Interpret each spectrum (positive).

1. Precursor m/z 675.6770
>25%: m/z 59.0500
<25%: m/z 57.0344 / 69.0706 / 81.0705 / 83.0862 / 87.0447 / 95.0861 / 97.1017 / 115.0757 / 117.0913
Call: By mass alone: 117.0913 C6H13O2+, 115.0757 C6H11O2+, 97.1017 C7H13+, 95.0861 C7H11+, 87.0447 C4H7O2+, 83.0862 C6H11+, 81.0705 C6H9+, 69.0706 C5H9+, 59.0500 C3H7O+. tR 46.3 min.

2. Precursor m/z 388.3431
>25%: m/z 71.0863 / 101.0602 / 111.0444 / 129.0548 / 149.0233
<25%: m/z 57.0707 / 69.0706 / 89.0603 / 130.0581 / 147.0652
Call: By mass alone: 129.0548 C6H9O3+, 111.0444 C6H7O2+, 101.0602 C5H9O2+, 89.0603 C4H9O2+, 71.0863 C5H11+, 69.0706 C5H9+, 57.0707 C4H9+. tR 46.3 min.

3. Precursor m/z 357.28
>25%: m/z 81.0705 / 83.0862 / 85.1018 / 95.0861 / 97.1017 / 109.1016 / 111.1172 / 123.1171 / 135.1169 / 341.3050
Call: By mass alone: 135.1169 C10H15+, 123.1171 C9H15+, 111.1172 C8H15+, 109.1016 C8H13+, 97.1017 C7H13+, 95.0861 C7H11+, 85.1018 C6H13+, 83.0862 C6H11+, 81.0705 C6H9+. tR 46.3 min.

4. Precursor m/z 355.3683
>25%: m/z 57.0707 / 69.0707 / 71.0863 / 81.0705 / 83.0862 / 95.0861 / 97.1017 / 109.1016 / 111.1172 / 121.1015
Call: By mass alone: 121.1015 C9H13+, 111.1172 C8H15+, 109.1016 C8H13+, 97.1017 C7H13+, 95.0861 C7H11+, 83.0862 C6H11+, 81.0705 C6H9+, 71.0863 C5H11+, 69.0707 C5H9+. tR 46.3 min.

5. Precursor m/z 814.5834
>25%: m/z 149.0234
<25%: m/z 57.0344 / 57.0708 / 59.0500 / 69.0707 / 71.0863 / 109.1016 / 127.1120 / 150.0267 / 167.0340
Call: By mass alone: 127.1120 C8H15O+, 71.0863 C5H11+, 69.0707 C5H9+, 59.0500 C3H7O+. tR 46.4 min.

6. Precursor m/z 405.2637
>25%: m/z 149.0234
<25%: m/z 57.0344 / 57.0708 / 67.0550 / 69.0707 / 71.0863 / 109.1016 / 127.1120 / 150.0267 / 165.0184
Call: By mass alone: 127.1120 C8H15O+, 109.1016 C8H13+, 71.0863 C5H11+, 69.0707 C5H9+. tR 46.4 min.

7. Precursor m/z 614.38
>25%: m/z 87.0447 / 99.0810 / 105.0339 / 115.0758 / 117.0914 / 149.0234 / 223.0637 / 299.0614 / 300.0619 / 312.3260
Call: By mass alone: 117.0914 C6H13O2+, 115.0758 C6H11O2+, 99.0810 C6H11O+, 87.0447 C4H7O2+. tR 46.4 min.

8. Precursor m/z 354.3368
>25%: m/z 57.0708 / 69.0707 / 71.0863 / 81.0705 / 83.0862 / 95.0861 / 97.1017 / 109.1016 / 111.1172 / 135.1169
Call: By mass alone: 135.1169 C10H15+, 111.1172 C8H15+, 109.1016 C8H13+, 97.1017 C7H13+, 95.0861 C7H11+, 83.0862 C6H11+, 81.0705 C6H9+, 71.0863 C5H11+, 69.0707 C5H9+. tR 46.4 min.

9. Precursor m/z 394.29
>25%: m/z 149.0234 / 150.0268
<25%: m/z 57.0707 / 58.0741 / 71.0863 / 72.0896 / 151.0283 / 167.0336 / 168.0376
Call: By mass alone: 71.0863 C5H11+, 57.0707 C4H9+. tR 46.4 min.

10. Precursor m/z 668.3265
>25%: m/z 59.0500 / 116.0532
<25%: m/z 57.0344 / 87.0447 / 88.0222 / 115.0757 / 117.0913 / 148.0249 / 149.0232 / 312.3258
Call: By mass alone: 117.0913 C6H13O2+, 115.0757 C6H11O2+, 87.0447 C4H7O2+, 59.0500 C3H7O+. tR 46.4 min.

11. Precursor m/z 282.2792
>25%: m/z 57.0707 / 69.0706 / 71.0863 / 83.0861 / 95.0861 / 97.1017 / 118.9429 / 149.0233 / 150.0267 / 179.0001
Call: By mass alone: 97.1017 C7H13+, 95.0861 C7H11+, 83.0861 C6H11+, 71.0863 C5H11+, 69.0706 C5H9+, 57.0707 C4H9+. tR 46.4 min.

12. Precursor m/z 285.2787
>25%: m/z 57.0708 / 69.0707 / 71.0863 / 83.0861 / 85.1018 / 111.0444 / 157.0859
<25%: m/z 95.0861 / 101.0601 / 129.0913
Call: By mass alone: 129.0913 C7H13O2+, 101.0601 C5H9O2+, 85.1018 C6H13+, 83.0861 C6H11+, 71.0863 C5H11+, 69.0707 C5H9+. tR 46.4 min.

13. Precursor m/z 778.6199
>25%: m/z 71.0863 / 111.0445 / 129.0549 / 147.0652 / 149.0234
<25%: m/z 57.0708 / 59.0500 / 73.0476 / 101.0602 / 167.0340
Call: By mass alone: 129.0549 C6H9O3+, 111.0445 C6H7O2+, 101.0602 C5H9O2+, 71.0863 C5H11+, 59.0500 C3H7O+. tR 46.5 min.

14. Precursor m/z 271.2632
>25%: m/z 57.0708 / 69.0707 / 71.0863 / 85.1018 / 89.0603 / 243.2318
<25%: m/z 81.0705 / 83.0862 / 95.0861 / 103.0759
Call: By mass alone: 103.0759 C5H11O2+, 89.0603 C4H9O2+, 85.1018 C6H13+, 83.0862 C6H11+, 71.0863 C5H11+, 69.0707 C5H9+. tR 46.5 min.

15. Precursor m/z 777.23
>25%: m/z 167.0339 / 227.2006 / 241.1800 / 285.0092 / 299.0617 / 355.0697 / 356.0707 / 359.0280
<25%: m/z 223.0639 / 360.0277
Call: Likely siloxane background ion. tR 46.5 min.

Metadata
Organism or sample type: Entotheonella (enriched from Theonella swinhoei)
Instrument: Q Exactive
Study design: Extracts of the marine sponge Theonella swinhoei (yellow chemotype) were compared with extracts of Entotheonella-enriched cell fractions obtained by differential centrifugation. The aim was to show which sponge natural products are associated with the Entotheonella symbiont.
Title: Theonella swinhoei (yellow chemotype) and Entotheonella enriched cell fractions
